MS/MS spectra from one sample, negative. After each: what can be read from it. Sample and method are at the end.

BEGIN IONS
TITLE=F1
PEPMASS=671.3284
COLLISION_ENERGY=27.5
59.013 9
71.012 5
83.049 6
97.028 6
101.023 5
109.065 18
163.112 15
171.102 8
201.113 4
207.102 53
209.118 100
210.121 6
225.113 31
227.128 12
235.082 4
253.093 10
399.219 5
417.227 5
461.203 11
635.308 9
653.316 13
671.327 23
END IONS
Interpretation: Ion C33H51O14-, likely [M-H]- of C33H52O14; structure open. Confidence 0.81.
Peak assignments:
- m/z 671.327 C33H51O14- (precursor)
- m/z 653.316 C33H49O13-
- m/z 635.308 C33H47O12-
- m/z 461.203 C21H33O11-
- m/z 399.219 C24H31O5-
- m/z 253.093 C9H17O8-
- m/z 227.128 C12H19O4-
- m/z 225.113 C12H17O4-
- m/z 209.118 C12H17O3-
- m/z 207.102 C12H15O3-
- m/z 171.102 C9H15O3-

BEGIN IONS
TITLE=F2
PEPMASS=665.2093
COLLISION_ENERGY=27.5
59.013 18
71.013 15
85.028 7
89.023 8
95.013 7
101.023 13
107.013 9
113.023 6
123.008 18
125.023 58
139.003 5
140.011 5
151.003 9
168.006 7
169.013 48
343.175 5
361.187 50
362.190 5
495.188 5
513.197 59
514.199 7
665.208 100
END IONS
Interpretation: Ion C31H37O16-, likely [M-H]- of C31H38O16; structure open.

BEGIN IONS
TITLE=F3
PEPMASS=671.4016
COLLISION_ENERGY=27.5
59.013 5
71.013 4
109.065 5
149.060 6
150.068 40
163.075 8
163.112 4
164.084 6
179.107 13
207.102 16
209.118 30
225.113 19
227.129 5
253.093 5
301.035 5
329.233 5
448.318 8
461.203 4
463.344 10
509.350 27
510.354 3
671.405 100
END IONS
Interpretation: Precursor loses C6H10O5 to 509.350.

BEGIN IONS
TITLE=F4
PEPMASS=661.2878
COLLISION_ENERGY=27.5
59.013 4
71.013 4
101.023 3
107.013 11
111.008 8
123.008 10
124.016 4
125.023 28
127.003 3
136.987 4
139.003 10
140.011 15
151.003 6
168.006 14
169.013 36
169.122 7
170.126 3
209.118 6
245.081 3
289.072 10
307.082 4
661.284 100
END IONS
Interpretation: Ranked ion formulas (unconfirmed): C35H41N4O9-, score 0.09.

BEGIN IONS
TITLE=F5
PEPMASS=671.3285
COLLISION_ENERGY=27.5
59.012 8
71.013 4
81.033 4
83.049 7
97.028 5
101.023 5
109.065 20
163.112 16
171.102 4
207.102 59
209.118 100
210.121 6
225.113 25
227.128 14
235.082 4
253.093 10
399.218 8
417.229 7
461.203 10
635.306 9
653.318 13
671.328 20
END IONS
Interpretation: Ion C33H51O14-, likely [M-H]- of C33H52O14; structure open. Confidence 0.81.
Peak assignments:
- m/z 671.328 C33H51O14- (precursor)
- m/z 653.318 C33H49O13-
- m/z 635.306 C33H47O12-
- m/z 461.203 C21H33O11-
- m/z 417.229 C24H33O6-
- m/z 399.218 C24H31O5-
- m/z 253.093 C9H17O8-
- m/z 235.082 C9H15O7-
- m/z 227.128 C12H19O4-
- m/z 225.113 C12H17O4-
- m/z 209.118 C12H17O3-
- m/z 207.102 C12H15O3-

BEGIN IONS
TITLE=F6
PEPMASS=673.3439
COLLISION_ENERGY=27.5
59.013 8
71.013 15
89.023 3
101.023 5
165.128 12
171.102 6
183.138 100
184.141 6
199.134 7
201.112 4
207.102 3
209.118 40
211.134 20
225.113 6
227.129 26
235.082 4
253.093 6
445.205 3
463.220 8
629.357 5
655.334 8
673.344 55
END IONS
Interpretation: A weak lead: MGDG 24:4;O4, C33H54O14, [M-H]-. Confidence 0.56.
Peak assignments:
- m/z 673.344 C33H53O14- (precursor)
- m/z 655.334 C33H51O13-
- m/z 463.220 C21H35O11-
- m/z 253.093 C9H17O8-
- m/z 235.082 C9H15O7-
- m/z 227.129 C12H19O4-
- m/z 225.113 C12H17O4-
- m/z 211.134 C12H19O3-
- m/z 209.118 C12H17O3-
- m/z 199.134 C11H19O3-
- m/z 183.138 C11H19O2-
- m/z 165.128 C11H17O-

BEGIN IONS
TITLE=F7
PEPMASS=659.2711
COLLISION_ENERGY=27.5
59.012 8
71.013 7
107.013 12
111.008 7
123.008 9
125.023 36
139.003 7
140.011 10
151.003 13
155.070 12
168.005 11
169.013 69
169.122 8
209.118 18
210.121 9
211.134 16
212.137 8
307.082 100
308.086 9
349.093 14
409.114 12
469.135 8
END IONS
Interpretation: Not annotated.

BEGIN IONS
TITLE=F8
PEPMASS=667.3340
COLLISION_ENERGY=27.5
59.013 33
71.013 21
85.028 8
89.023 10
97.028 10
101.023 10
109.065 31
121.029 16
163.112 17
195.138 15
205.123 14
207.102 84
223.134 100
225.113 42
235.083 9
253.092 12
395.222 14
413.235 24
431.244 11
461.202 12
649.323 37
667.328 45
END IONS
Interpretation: Ion C34H51O13-, likely [M-H]- of C34H52O13; structure open. Confidence 0.85.
Peak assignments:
- m/z 667.328 C34H51O13- (precursor)
- m/z 649.323 C34H49O12-
- m/z 461.202 C21H33O11-
- m/z 431.244 C25H35O6-
- m/z 413.235 C25H33O5-
- m/z 253.092 C9H17O8-
- m/z 235.083 C9H15O7-
- m/z 225.113 C12H17O4-
- m/z 223.134 C13H19O3-
- m/z 207.102 C12H15O3-
- m/z 205.123 C13H17O2-
- m/z 195.138 C12H19O2-

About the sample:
Source given for the study: Triadica sebifera
Instrument: Q Exactive
Data set: Reference metabolome of Triadica sebifera, several tissues, redundant spectra removed
